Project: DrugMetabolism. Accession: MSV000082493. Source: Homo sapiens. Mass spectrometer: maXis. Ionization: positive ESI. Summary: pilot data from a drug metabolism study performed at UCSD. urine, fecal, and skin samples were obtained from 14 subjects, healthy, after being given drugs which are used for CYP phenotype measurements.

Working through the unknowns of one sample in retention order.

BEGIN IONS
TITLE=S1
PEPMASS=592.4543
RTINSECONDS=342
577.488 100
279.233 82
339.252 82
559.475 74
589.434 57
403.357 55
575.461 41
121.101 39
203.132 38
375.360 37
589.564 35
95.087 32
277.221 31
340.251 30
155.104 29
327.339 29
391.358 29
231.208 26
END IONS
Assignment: Low-mass fragments fit 121.101 C9H13+.

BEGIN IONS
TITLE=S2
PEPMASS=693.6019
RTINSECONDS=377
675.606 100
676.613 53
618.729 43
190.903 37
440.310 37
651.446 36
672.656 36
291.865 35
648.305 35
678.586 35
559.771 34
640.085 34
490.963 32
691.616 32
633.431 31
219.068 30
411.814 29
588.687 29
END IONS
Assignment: Reads as inorganic or metal-containing ion. Confidence 0.65.

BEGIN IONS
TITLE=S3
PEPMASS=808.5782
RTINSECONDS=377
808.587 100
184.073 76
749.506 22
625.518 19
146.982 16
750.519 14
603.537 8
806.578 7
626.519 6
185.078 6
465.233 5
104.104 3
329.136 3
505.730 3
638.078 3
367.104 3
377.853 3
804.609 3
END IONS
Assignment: Neutral losses: C3H9N to 749.506. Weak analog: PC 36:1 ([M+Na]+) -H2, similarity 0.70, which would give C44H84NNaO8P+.
